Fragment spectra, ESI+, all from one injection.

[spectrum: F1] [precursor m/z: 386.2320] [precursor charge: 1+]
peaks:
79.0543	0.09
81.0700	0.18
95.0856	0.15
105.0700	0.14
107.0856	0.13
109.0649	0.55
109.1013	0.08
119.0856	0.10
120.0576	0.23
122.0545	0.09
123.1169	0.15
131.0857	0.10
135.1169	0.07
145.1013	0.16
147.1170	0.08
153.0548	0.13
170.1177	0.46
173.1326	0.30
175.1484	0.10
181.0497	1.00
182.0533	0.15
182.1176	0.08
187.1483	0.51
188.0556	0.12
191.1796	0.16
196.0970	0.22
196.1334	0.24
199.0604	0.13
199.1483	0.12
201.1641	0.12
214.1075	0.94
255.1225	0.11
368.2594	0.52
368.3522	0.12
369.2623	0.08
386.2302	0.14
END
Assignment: Ion C23H32NO4+, likely [M+H]+ of C23H31NO4; structure open. Estimated probability 0.90. Elutes at 476 s.
Peak assignments: 79.0543 C6H7+; 81.0700 C6H9+; 95.0856 C7H11+; 105.0700 C8H9+; 107.0856 C8H11+; 109.0649 C7H9O+; 109.1013 C8H13+; 119.0856 C9H11+; 120.0576 C8H8O+•; 123.1169 C9H15+; 131.0857 C10H11+; 135.1169 C10H15+; 145.1013 C11H13+; 147.1170 C11H15+; 153.0548 C8H9O3+; 170.1177 C9H16NO2+; 173.1326 C13H17+; 175.1484 C13H19+; 181.0497 C9H9O4+; 182.1176 C10H16NO2+; 187.1483 C14H19+ loss of C9H13NO4; 191.1796 C14H23+ loss of C9H9NO4; 196.0970 C10H14NO3+ loss of C13H18O; 196.1334 C11H18NO2+ loss of C12H14O2; 199.1483 C15H19+ loss of C8H13NO4; 201.1641 C15H21+ loss of C8H11NO4; 214.1075 C10H16NO4+ loss of C13H16; 386.2302 precursor

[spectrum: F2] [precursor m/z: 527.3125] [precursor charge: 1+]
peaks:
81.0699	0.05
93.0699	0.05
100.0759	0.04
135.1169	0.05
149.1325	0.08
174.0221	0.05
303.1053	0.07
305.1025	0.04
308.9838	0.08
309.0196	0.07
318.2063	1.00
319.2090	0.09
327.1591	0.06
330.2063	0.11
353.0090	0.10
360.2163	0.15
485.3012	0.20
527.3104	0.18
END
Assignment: Candidate ion formulas, none certain: C30H43N2O6+ (score 0.35, explains 69%). Neutral losses: C2H2O to 485.3012. By mass alone: 149.1325 C11H17+, 135.1169 C10H15+. Elutes at 365 s.

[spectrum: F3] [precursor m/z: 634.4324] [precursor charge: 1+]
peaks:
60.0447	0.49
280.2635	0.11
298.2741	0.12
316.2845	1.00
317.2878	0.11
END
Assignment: Candidate ion formulas, none certain: C36H60NO8+ (score 0.44, explains 88%). By mass alone: 60.0447 C2H6NO+. Elutes at 339 s.

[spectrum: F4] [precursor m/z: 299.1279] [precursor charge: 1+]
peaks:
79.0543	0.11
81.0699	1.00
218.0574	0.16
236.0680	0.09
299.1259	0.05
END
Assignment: Ion C18H19O4+, likely [M+H]+ of C18H18O4; structure open. Estimated probability 0.76. Elutes at 361 s.
Peak assignments: 79.0543 C6H7+; 81.0699 C6H9+; 218.0574 C12H10O4+•; 299.1259 precursor

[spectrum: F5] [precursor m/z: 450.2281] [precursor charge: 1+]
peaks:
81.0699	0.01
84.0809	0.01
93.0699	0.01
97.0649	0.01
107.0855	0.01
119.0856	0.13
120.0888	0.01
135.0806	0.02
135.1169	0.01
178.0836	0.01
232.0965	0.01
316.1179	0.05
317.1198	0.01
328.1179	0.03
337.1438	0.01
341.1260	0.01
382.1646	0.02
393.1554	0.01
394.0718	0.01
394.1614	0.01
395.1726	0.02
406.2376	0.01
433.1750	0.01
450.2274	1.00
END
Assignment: Candidate ion formulas, none certain: C27H32NO5+ (score 0.65, explains 85%). Under C27H32NO5+: fragments: 406.2376 C26H32NO3+, 382.1646 C22H24NO5+, 337.1438 C21H21O4+, 328.1179 C18H18NO5+, 316.1179 C17H18NO5+, 232.0965 C13H14NO3+, 135.1169 C10H15+, 135.0806 C9H11O+, 119.0856 C9H11+, 107.0855 C8H11+, 97.0649 C6H9O+, 93.0699 C7H9+, 84.0809 C5H10N+, 81.0699 C6H9+. Neutral losses: C5H8 to 382.1646. Elutes at 406 s.

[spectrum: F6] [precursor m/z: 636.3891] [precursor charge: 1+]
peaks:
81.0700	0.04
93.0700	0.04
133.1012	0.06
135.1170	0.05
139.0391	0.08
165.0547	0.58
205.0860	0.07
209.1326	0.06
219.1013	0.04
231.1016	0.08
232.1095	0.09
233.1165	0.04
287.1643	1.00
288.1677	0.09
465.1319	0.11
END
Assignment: By mass alone: 139.0391 C7H7O3+, 133.1012 C10H13+. Elutes at 487 s.

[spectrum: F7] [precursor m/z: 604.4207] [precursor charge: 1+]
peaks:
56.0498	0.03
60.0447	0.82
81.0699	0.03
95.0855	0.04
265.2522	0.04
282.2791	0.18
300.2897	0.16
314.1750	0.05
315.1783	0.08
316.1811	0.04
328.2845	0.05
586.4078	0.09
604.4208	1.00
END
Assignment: Tentative composition C35H58NO7+. Estimated probability 0.61. Elutes at 445 s.
Peak assignments: 56.0498 C3H6N+; 60.0447 C2H6NO+; 81.0699 C6H9+; 95.0855 C7H11+; 265.2522 C18H33O+; 282.2791 C18H36NO+; 300.2897 C18H38NO2+; 314.1750 C19H24NO3+; 328.2845 C19H38NO3+; 604.4208 precursor

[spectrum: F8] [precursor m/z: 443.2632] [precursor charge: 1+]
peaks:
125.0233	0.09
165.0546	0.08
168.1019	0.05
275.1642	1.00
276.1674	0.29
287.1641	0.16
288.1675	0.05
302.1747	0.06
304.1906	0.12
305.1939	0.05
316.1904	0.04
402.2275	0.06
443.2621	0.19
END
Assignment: Tentative composition C23H39O8+. A better scan would help confirm this. Much of the strong signal is not assigned to this ion. Elutes at 385 s.

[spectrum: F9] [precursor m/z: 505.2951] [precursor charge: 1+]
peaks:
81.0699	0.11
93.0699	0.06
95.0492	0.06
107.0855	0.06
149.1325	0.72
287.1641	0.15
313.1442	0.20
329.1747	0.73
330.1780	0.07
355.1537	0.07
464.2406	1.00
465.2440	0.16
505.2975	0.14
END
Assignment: Tentative composition C32H41O5+. This ion alone may not settle the call. Estimated probability 0.68. Elutes at 407 s.
Peak assignments: 81.0699 C6H9+; 93.0699 C7H9+; 95.0492 C6H7O+; 107.0855 C8H11+; 149.1325 C11H17+; 287.1641 C18H23O3+; 313.1442 C19H21O4+ loss of C13H20O; 329.1747 C20H25O4+ loss of C12H16O; 355.1537 C21H23O5+ loss of C11H18; 505.2975 precursor

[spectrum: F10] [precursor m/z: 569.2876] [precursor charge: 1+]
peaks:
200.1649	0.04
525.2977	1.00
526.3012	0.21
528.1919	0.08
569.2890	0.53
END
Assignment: Tentative composition C34H42NaO6+. This ion alone may not settle the call. Estimated probability 0.81. Elutes at 459 s.
Peak assignments: 525.2977 C33H42NaO4+ loss of CO2; 569.2890 precursor

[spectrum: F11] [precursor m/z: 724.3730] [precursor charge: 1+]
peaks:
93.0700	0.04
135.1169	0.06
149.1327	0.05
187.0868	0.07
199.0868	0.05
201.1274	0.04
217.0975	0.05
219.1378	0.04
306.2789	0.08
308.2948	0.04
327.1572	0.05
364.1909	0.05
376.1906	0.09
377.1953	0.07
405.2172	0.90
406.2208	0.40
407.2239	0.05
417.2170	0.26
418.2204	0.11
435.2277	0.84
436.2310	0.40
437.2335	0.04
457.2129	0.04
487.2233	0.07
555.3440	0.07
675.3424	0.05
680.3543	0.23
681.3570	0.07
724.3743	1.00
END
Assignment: By mass alone: 149.1327 C11H17+, 135.1169 C10H15+. Elutes at 451 s.

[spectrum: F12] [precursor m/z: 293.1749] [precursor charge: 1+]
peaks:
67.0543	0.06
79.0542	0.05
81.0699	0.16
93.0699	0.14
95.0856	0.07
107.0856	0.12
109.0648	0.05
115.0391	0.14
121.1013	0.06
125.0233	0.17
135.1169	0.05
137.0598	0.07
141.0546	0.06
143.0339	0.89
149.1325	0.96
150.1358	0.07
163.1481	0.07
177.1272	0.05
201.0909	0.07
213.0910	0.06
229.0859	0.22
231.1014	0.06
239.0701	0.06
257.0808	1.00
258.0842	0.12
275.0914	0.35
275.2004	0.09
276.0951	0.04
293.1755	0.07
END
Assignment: The ion is C17H25O4+. Estimated probability 0.98. Elutes at 351 s.
Peak assignments: 67.0543 C5H7+; 79.0542 C6H7+; 81.0699 C6H9+; 93.0699 C7H9+; 95.0856 C7H11+ loss of C10H14O4; 107.0856 C8H11+ loss of C9H14O4; 109.0648 C7H9O+ loss of C10H16O3; 115.0391 C5H7O3+ loss of C12H18O; 121.1013 C9H13+ loss of C8H12O4; 125.0233 C6H5O3+ loss of C11H20O; 135.1169 C10H15+ loss of C7H10O4; 137.0598 C8H9O2+ loss of C9H16O2; 141.0546 C7H9O3+ loss of C10H16O; 143.0339 C6H7O4+ loss of C11H18; 149.1325 C11H17+ loss of C6H8O4; 163.1481 C12H19+ loss of C5H6O4; 177.1272 C12H17O+ loss of C5H8O3; 213.0910 C14H13O2+ loss of C3H12O2; 231.1014 C14H15O3+ loss of C3H10O; 293.1755 precursor

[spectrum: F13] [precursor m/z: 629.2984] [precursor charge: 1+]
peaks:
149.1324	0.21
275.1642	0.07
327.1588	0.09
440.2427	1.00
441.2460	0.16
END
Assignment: Candidate ion formulas, none certain: C38H42N2NaO5+ (score 0.19, explains 95%). By mass alone: 149.1324 C11H17+. Elutes at 407 s.

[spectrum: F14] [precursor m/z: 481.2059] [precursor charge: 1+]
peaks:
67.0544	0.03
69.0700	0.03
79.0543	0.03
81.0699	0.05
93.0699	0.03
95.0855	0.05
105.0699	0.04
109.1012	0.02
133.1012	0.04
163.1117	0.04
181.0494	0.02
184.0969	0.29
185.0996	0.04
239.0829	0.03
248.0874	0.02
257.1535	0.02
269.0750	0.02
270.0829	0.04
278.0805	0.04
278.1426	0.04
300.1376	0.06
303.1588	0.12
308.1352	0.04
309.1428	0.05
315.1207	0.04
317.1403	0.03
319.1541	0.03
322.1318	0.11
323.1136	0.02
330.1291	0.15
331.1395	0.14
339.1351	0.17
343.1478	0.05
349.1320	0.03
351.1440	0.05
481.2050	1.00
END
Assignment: Neutral losses: C6H10O5 to 319.1541. By mass alone: 163.1117 C11H15O+, 133.1012 C10H13+, 109.1012 C8H13+, 105.0699 C8H9+, 95.0855 C7H11+, 93.0699 C7H9+, 81.0699 C6H9+, 79.0543 C6H7+, 69.0700 C5H9+, 67.0544 C5H7+. Elutes at 340 s.

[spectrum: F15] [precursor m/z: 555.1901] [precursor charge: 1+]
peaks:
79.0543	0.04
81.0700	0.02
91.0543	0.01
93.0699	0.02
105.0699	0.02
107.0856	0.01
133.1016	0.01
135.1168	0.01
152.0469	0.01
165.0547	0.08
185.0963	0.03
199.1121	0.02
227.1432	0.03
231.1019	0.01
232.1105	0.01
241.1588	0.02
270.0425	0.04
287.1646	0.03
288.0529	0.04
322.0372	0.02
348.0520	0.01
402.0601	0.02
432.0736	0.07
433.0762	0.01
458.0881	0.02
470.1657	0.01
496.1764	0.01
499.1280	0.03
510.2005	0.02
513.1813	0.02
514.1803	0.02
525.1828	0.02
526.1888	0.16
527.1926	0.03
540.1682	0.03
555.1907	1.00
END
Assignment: Neutral losses: C4H8 to 499.1280. By mass alone: 135.1168 C10H15+, 133.1016 C10H13+, 107.0856 C8H11+, 105.0699 C8H9+, 93.0699 C7H9+, 91.0543 C7H7+, 81.0700 C6H9+, 79.0543 C6H7+. Elutes at 360 s.

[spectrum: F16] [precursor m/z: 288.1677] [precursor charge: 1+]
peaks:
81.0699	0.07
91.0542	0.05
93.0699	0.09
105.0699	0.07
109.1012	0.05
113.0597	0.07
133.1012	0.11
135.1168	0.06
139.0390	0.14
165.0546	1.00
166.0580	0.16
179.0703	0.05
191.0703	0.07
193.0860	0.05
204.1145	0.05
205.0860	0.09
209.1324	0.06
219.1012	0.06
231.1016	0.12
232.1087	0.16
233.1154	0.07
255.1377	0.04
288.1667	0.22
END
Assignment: Tentative composition C18H23O3+. What was isolated is the M+1 isotope of that ion. Estimated probability 0.77. Elutes at 494 s.

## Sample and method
Organism: Alternaria
Acquired on: Q Exactive
Preparation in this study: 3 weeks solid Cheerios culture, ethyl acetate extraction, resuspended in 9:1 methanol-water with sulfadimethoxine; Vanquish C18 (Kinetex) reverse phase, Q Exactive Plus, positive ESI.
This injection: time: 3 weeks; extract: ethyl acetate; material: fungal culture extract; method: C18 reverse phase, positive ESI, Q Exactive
Data set: Chemical and Genetic Fungal Diversity
Tags: LCMS, ALTERNARIA
